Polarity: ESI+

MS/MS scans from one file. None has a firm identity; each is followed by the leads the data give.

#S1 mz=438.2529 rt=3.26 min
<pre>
144.0809 : 10 = C10H10N+
174.0913 : 18 = C11H12NO+
221.1074 : 5 = C15H13N2+
247.1236 : 5 = C17H15N2+
251.1544 : 28 = C17H19N2+
263.1541 : 6 = C18H19N2+
295.1814 : 6 = C19H23N2O+
438.2539 : 100 = C29H32N3O+ (precursor)
</pre>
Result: Best ion formula, uncertain: C29H32N3O+.

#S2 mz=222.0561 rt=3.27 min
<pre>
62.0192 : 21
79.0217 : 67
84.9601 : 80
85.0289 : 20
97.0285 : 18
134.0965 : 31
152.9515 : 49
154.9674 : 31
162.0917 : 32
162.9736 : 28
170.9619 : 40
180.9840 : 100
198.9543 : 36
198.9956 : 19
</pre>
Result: By mass alone: 97.0285 C5H5O2+, 85.0289 C4H5O2+.

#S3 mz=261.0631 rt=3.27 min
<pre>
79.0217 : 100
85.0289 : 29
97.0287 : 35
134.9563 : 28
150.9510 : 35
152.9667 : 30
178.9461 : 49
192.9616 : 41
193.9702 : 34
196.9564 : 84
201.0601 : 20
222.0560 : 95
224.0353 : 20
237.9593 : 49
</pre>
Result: By mass alone: 97.0287 C5H5O2+, 85.0289 C4H5O2+.

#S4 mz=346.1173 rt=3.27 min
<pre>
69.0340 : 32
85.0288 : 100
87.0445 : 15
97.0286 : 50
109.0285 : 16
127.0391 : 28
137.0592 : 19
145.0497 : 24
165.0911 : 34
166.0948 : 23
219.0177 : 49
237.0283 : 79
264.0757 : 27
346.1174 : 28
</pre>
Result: By mass alone: 165.0911 C10H13O2+, 145.0497 C6H9O4+, 127.0391 C6H7O3+, 109.0285 C6H5O2+, 97.0286 C5H5O2+, 87.0445 C4H7O2+, 85.0288 C4H5O2+, 69.0340 C4H5O+. Formula candidates: C11H26NO7P2+ (89% of fragment height).

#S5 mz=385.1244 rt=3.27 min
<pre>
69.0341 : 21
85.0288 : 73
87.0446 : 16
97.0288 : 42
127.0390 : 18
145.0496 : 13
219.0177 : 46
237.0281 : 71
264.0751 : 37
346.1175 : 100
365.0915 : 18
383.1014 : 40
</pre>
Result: By mass alone: 145.0496 C6H9O4+, 127.0390 C6H7O3+, 97.0288 C5H5O2+, 85.0288 C4H5O2+.

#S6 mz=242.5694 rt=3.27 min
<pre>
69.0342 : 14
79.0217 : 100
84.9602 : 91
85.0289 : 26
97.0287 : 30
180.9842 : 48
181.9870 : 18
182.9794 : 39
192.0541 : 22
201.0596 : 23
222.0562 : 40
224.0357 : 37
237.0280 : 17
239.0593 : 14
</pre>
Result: No confident match or formula.

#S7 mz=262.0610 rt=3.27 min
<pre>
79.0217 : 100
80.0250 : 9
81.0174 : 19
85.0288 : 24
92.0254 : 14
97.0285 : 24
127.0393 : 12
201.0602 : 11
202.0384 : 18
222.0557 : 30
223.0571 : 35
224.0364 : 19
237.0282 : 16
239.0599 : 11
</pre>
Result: By mass alone: 127.0393 C6H7O3+, 97.0285 C5H5O2+, 85.0288 C4H5O2+.

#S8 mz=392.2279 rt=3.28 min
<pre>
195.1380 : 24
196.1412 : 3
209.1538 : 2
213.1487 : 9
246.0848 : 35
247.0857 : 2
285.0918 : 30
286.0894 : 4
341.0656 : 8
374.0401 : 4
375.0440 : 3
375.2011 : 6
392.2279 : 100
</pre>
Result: Composition C18H34NO8+; not identified further. This scan alone may not settle the call.
